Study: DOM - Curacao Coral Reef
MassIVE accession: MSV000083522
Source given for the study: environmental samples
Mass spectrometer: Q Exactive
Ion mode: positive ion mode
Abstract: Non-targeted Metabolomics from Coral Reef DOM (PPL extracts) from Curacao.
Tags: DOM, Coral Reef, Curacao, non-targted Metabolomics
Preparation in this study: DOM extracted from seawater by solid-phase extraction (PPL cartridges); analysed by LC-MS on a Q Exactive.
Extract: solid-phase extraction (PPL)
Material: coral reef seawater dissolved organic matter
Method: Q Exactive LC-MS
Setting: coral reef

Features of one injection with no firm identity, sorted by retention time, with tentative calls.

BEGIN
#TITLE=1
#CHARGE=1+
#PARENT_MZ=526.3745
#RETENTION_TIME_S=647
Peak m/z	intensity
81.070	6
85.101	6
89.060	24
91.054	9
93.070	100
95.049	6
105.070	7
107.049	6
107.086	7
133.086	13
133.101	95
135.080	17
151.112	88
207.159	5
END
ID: Fragment formulas: 133.101 C10H13+, 93.070 C7H9+. Best ion formula, uncertain: C29H52NO7+. Confidence 0.83.

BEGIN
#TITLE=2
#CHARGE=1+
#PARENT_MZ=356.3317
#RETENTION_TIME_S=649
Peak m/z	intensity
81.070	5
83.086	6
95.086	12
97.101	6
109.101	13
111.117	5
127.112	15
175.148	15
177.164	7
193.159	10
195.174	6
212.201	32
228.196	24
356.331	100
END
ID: By mass alone: 127.112 C8H15O+, 109.101 C8H13+, 97.101 C7H13+, 95.086 C7H11+, 83.086 C6H11+.

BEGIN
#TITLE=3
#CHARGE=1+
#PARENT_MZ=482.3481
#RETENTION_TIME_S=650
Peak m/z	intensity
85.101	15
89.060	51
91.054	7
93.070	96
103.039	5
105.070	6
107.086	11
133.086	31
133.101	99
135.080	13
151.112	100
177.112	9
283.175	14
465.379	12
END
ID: Fragments: 151.112 C10H15O+, 133.101 C10H13+, 93.070 C7H9+. Best ion formula, uncertain: C27H48NO6+. Confidence 0.66.

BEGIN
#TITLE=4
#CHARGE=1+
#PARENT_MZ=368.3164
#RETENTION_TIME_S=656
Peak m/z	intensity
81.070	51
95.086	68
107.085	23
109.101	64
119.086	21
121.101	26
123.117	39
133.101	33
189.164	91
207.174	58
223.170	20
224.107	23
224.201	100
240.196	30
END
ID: Fragment formulas: 224.201 C14H26NO+, 189.164 C14H21+, 109.101 C8H13+, 95.086 C7H11+. Best ion formula, uncertain: C22H42NO3+. Confidence 0.90.

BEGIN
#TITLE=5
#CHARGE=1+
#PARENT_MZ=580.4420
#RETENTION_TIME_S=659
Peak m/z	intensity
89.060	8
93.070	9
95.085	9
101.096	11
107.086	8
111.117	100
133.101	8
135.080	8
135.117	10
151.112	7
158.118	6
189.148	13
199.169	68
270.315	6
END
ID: Best ion formula, uncertain: C30H62NO9+. This ion alone may not settle the call. Confidence 0.85.

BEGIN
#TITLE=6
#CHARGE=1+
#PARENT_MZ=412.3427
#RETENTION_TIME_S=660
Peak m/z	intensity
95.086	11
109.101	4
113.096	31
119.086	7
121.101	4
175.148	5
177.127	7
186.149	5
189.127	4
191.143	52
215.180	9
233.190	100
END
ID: Best ion formula, uncertain: C24H46NO4+. A better scan would help confirm this.

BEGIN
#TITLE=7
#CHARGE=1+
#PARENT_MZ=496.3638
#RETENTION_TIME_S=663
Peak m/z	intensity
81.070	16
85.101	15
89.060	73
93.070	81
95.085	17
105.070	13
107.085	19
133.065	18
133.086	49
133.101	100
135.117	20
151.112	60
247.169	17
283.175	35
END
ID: Fragment formulas: 151.112 C10H15O+, 135.117 C10H15+, 133.101 C10H13+, 133.065 C9H9O+, 107.085 C8H11+, 93.070 C7H9+. Best ion formula, uncertain: C28H50NO6+. Confidence 0.57.
Candidates for C28H46O6 [M+NH4]+, with the chance of each: CCCCCCCCC=CC=C(C)C1OC(=O)CC(O)CCC(C)(O)C(OC(C)=O)C=CC1C, p=0.13; not listed, p=0.87

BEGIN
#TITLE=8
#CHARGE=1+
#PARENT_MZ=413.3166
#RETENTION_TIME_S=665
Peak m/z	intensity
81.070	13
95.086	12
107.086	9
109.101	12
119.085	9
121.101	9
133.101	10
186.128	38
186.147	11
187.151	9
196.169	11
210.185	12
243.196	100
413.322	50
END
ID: By mass alone: 133.101 C10H13+, 109.101 C8H13+, 107.086 C8H11+, 95.086 C7H11+, 81.070 C6H9+.

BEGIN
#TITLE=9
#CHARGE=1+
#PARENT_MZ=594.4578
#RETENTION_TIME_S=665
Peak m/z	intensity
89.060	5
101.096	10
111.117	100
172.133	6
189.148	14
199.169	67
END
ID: Formula candidates: C31H64NO9+, score 0.77. If C31H64NO9+: assigned ions: 199.169 C12H23O2+, 189.148 C10H21O3+, 111.117 C8H15+, 101.096 C6H13O+.

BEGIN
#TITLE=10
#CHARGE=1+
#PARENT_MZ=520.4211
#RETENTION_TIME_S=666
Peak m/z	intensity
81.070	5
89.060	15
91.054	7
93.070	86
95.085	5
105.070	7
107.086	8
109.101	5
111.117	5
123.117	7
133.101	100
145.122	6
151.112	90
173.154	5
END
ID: Best ion formula, uncertain: C28H58NO7+. This ion alone may not settle the call. Confidence 0.59.

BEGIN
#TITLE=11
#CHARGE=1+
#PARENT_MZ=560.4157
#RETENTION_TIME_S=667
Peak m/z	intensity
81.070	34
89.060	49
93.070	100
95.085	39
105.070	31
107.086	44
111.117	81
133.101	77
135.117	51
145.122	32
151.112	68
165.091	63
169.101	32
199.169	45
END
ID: Formula candidates: C30H58NO8+, score 0.82. If C30H58NO8+: main product ions: 151.112 C10H15O+, 133.101 C10H13+, 111.117 C8H15+, 93.070 C7H9+.

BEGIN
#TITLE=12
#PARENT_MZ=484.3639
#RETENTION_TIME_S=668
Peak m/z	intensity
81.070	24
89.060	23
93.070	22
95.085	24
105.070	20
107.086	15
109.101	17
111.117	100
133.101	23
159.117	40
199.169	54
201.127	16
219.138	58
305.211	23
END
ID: Peaks explained: 219.138 C14H19O2+, 199.169 C12H23O2+, 111.117 C8H15+. Best ion formula, uncertain: C27H50NO6+. Confidence 0.61.

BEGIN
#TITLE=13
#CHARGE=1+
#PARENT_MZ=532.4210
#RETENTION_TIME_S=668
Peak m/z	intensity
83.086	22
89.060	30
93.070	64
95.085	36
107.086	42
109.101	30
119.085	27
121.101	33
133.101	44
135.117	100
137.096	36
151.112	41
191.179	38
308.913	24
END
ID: Fragment formulas: 135.117 C10H15+, 93.070 C7H9+. Best ion formula, uncertain: C29H58NO7+. Confidence 0.52.

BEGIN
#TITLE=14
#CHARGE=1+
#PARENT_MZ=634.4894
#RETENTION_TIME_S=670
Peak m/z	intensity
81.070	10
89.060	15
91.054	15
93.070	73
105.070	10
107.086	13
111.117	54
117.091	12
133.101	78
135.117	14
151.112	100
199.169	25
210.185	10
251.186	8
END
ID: Formula candidates: C34H68NO9+, score 0.83. The first would be C34H64O9 as [M+NH4]+. If C34H68NO9+: main product ions: 151.112 C10H15O+, 133.101 C10H13+, 93.070 C7H9+.

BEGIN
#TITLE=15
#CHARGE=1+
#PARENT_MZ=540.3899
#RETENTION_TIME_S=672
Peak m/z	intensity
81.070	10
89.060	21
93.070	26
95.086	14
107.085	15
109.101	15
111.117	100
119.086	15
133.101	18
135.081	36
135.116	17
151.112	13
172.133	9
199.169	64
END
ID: Main product ions: 199.169 C12H23O2+, 135.116 C10H15+, 135.081 C9H11O+, 133.101 C10H13+, 111.117 C8H15+, 93.070 C7H9+. Best ion formula, uncertain: C30H54NO7+. Confidence 0.72.

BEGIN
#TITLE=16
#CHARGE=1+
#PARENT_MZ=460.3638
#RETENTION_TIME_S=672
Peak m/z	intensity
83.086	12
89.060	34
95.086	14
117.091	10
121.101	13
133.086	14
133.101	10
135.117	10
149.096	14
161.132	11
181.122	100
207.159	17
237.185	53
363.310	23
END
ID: Main product ions: 363.310 C20H43O5+, 237.185 C15H25O2+, 207.159 C10H23O4+, 181.122 C11H17O2+, 149.096 C10H13O+, 95.086 C7H11+. Best ion formula, uncertain: C25H50NO6+. Confidence 0.72.

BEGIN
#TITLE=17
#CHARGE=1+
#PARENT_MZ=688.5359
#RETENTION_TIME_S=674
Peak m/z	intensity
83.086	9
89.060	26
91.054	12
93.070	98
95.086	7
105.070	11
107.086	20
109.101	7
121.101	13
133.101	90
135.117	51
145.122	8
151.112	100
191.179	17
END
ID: Formula candidates: C38H74NO9+, score 0.82. The first would be C38H73NO9 as [M+H]+. If C38H74NO9+: fragments: 191.179 C14H23+, 151.112 C10H15O+, 135.117 C10H15+, 133.101 C10H13+, 107.086 C8H11+, 93.070 C7H9+.

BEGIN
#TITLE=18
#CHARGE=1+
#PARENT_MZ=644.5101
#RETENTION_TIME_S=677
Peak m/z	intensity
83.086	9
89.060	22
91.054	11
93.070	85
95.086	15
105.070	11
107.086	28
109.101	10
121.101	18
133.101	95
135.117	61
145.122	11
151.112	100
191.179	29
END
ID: By mass alone: 151.112 C10H15O+, 135.117 C10H15+, 133.101 C10H13+, 107.086 C8H11+, 93.070 C7H9+. Formula candidates: C36H70NO8+, score 0.86.

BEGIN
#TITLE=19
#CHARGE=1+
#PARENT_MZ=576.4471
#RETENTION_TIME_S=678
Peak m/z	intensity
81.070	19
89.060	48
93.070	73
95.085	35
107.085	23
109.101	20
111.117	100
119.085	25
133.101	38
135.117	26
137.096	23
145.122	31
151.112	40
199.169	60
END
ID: Best ion formula, uncertain: C29H63NNaO8+. This ion alone may not settle the call. Confidence 0.58.

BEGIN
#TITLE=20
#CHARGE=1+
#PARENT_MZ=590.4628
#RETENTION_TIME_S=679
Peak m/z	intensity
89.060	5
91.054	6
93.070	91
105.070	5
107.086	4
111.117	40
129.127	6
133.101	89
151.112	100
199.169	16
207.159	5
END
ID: Formula candidates: C32H64NO8+, score 0.86. The first would be C32H60O8 as [M+NH4]+. If C32H64NO8+: main product ions: 199.169 C12H23O2+, 151.112 C10H15O+, 133.101 C10H13+, 129.127 C8H17O+, 111.117 C8H15+, 93.070 C7H9+.

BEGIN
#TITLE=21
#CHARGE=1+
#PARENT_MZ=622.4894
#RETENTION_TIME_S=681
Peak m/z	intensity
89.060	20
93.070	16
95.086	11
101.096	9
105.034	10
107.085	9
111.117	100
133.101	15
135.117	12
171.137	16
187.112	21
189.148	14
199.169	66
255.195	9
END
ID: Formula candidates: C33H68NO9+, score 0.71. The first would be C33H64O9 as [M+NH4]+. If C33H68NO9+: main product ions: 199.169 C12H23O2+, 111.117 C8H15+.

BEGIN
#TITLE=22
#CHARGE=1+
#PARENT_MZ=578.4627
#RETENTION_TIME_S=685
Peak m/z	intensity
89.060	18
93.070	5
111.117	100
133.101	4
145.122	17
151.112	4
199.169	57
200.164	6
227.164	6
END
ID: Formula candidates: C31H64NO8+, score 0.83. The first would be C31H60O8 as [M+NH4]+. If C31H64NO8+: main product ions: 227.164 C13H23O3+, 200.164 C11H22NO2+, 199.169 C12H23O2+, 145.122 C8H17O2+, 111.117 C8H15+, 93.070 C7H9+.

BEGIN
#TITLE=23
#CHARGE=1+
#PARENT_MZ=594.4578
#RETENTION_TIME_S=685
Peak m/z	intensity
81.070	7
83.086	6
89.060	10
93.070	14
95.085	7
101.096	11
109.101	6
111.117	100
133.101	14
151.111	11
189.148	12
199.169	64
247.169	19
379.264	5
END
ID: Formula candidates: C31H64NO9+, score 0.77. If C31H64NO9+: fragment formulas: 247.169 C16H23O2+, 199.169 C12H23O2+, 111.117 C8H15+.

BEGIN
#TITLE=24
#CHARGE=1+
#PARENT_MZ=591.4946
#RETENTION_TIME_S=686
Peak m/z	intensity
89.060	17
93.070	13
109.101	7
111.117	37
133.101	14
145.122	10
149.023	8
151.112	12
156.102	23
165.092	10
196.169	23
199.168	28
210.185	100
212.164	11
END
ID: Formula candidates: C32H67N2O7+, score 0.77. If C32H67N2O7+: peaks explained: 210.185 C13H24NO+, 199.168 C12H23O2+, 196.169 C12H22NO+, 156.102 C8H14NO2+, 133.101 C10H13+, 111.117 C8H15+.

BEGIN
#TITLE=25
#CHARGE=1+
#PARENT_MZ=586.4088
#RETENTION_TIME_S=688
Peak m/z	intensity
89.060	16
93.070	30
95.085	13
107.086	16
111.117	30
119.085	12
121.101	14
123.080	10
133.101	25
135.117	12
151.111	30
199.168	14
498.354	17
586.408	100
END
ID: By mass alone: 151.111 C10H15O+, 133.101 C10H13+, 111.117 C8H15+, 93.070 C7H9+, 89.060 C4H9O2+. Possible markers: 89.060 (polyethylene glycol unit). Formula candidates: C28H61NO9P+, score 0.14.

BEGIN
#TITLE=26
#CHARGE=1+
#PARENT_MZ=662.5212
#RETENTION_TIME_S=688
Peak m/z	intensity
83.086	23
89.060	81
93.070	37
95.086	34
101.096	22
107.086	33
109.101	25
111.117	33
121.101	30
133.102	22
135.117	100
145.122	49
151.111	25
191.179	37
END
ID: Formula candidates: C36H72NO9+, score 0.75. The first would be C36H68O9 as [M+NH4]+. If C36H72NO9+: main product ions: 145.122 C8H17O2+, 135.117 C10H15+.

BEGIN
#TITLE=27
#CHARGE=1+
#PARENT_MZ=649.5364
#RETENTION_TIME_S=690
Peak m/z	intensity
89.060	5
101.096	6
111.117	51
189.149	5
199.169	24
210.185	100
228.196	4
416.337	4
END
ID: By mass alone: 111.117 C8H15+, 101.096 C6H13O+, 89.060 C4H9O2+. Formula candidates: C35H73N2O8+, score 0.42.

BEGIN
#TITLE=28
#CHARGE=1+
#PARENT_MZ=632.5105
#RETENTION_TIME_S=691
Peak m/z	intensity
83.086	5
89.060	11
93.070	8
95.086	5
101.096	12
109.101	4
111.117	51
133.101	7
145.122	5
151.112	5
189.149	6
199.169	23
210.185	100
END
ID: Peaks explained: 210.185 C13H24NO+, 111.117 C8H15+. Best ion formula, uncertain: C35H70NO8+. Confidence 0.57.

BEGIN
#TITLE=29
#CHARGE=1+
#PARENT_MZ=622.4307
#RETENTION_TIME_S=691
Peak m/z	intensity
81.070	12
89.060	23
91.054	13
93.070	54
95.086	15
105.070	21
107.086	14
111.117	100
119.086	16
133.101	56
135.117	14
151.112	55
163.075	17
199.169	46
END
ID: Assigned ions: 151.112 C10H15O+, 133.101 C10H13+, 111.117 C8H15+. Best ion formula, uncertain: C35H60NO8+. Confidence 0.57.
